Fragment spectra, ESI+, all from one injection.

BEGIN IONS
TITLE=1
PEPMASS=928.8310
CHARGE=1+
263.2964 5
339.1829 3
411.2057 3
507.4545 3
577.6358 5
578.5512 5 C37H72NO3+
579.0713 4
579.6080 6 C39H79O2+
580.7147 4
599.5448 10 C40H71O3+
600.5037 7 C38H66NO4+
601.5346 51 C36H73O6+
603.5646 6
604.3293 5
605.2073 4
606.5554 7
607.3003 6
627.3691 6
628.4535 27
629.5714 73 C38H77O6+
630.4138 7
631.5986 22 C42H79O3+
715.6564 3
893.7289 3
910.2938 6
910.8178 3
911.6049 100
END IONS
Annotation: Best ion formula, uncertain: C59H110NO6+. (p = 0.62). Retention 23.7 min.

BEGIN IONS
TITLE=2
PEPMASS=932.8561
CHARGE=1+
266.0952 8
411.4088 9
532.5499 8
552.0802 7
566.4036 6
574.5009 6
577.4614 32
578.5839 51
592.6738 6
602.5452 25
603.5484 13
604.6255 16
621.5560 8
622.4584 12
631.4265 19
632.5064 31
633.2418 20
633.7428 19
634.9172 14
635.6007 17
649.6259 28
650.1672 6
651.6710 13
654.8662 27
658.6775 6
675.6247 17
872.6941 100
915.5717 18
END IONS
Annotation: Best ion formula, uncertain: C59H114NO6+. This scan alone may not settle the call. Much of the strong signal is not assigned to this ion. Retention 24.7 min.

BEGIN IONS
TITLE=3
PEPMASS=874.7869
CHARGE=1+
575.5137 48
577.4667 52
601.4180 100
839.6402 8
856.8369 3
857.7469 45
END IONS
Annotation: Best ion formula, uncertain: C55H104NO6+. This scan alone may not settle the call. Retention 24.4 min.

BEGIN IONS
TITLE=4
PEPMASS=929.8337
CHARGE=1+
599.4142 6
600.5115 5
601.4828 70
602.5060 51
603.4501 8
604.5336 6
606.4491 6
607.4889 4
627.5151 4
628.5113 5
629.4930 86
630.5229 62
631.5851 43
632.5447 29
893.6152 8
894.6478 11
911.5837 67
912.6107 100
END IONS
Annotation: Best ion formula, uncertain: C59H110NO6+. What was isolated is the M+1 isotope of that ion. Retention 23.9 min.

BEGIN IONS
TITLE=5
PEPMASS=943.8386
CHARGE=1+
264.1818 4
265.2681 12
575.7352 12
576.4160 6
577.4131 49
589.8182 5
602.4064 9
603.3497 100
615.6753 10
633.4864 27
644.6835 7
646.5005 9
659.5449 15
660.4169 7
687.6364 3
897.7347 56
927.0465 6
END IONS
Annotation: Best ion formula, uncertain: C59H111N2O6+. Another ion of the same compound would help confirm this. Much of the strong signal is not assigned to this ion. Retention 23.9 min.

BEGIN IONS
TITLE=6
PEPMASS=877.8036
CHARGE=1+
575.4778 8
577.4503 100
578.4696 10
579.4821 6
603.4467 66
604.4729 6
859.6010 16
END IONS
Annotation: Best ion formula, uncertain: C54H105N2O6+. Another ion of the same compound would help confirm this. Much of the strong signal is not assigned to this ion. Retention 24.2 min.

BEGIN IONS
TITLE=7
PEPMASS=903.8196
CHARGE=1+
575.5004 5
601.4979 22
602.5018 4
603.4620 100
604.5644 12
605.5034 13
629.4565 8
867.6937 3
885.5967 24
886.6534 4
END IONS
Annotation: Best ion formula, uncertain: C57H108NO6+. What was isolated is the M+1 isotope of that ion. Retention 24.5 min.

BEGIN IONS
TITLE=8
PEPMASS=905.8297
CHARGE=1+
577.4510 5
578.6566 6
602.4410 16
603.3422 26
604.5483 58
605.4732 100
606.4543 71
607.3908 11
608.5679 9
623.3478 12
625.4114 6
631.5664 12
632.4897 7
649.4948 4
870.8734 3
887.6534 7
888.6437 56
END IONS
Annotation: Best ion formula, uncertain: C56H109N2O6+. Another ion of the same compound would help confirm this. Much of the strong signal is not assigned to this ion. Retention 24.2 min.

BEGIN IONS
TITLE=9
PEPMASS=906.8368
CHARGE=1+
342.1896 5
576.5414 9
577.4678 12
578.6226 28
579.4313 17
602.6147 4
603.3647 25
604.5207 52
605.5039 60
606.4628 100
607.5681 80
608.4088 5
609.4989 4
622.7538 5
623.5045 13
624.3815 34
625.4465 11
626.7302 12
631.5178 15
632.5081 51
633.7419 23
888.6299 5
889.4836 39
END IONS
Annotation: Best ion formula, uncertain: C57H110NO6+. What was isolated is the M+2 isotope of that ion. Retention 24.6 min.

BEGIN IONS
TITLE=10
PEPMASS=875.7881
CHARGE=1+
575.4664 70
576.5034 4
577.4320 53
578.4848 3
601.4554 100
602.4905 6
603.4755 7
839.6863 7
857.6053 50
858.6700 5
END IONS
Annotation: Best ion formula, uncertain: C54H103N2O6+. Another ion of the same compound would help confirm this. Much of the strong signal is not assigned to this ion. Retention 23.3 min.

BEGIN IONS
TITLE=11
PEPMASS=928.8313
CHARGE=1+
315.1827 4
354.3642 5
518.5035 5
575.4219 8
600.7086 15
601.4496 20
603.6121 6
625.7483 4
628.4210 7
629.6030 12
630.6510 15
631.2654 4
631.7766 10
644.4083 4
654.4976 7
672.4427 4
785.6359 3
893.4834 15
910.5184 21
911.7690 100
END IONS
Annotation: Best ion formula, uncertain: C59H110NO6+. Much of the strong signal is not assigned to this ion. Retention 23.6 min.

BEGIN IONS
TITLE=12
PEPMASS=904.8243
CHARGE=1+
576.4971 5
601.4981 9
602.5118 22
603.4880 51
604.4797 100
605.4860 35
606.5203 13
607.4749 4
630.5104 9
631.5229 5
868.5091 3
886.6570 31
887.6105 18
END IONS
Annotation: Ion formula C57H110NO6+; adduct and structure open. This scan alone may not settle the call. Much of the strong signal is not assigned to this ion. Retention 23.9 min.

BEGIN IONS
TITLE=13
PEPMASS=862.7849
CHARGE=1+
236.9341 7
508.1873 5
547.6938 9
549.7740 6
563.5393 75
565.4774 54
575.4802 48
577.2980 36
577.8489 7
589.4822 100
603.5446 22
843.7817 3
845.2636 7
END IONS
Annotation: Best ion formula, uncertain: C54H104NO6+. Much of the strong signal is not assigned to this ion. Retention 23.9 min.

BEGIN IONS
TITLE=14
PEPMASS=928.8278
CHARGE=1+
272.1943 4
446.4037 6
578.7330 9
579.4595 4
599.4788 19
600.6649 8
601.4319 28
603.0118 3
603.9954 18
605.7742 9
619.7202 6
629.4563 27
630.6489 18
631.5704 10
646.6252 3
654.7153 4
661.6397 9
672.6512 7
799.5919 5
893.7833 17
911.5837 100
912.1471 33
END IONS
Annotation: Best ion formula, uncertain: C59H110NO6+. Much of the strong signal is not assigned to this ion. Retention 23.6 min.

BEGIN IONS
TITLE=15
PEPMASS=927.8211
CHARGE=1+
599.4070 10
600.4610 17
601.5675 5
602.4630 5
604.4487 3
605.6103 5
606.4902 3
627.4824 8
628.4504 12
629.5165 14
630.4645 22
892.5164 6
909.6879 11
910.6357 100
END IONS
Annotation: Best ion formula, uncertain: C59H108NO6+. What was isolated is the M+1 isotope of that ion. Retention 23.5 min.

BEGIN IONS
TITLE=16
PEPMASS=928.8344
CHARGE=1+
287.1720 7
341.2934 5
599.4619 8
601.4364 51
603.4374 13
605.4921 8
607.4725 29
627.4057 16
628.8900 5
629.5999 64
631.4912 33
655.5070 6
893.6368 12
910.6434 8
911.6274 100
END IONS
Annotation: Best ion formula, uncertain: C59H110NO6+. Much of the strong signal is not assigned to this ion. Retention 24.9 min.

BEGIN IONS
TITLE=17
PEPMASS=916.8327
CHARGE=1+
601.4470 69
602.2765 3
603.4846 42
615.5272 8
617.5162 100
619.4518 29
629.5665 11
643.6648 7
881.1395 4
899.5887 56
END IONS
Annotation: Best ion formula, uncertain: C58H110NO6+. Much of the strong signal is not assigned to this ion. Retention 24.9 min.

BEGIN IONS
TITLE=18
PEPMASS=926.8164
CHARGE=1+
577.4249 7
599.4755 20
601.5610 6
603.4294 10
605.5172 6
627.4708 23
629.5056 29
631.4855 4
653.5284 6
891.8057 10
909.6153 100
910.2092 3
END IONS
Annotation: Best ion formula, uncertain: C59H108NO6+. Much of the strong signal is not assigned to this ion. Retention 23.6 min.

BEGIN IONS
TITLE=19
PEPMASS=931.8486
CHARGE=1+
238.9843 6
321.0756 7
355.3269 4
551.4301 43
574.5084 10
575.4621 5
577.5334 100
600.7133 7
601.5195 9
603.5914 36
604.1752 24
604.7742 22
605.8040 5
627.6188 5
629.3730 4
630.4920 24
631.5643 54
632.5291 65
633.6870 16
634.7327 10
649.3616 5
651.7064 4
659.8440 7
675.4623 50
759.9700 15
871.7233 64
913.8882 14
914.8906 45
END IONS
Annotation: Best ion formula, uncertain: C59H112NO6+. What was isolated is the M+1 isotope of that ion. Retention 24.5 min.

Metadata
Organism or sample type: Mus musculus
MS platform: LTQ-FT Thermo Scientific
Genotype: wild type
Material: hepatocyte lipid droplets
Method: TG positive mode LC-MS, LTQ ion trap
Treatment: fasted, normal chow diet
Title: MetaboLights MTBLS26 - GNPS Lipidomic analysis of lipid droplets from murine hepatocytes reveals distinct signatures for nutritional stress.
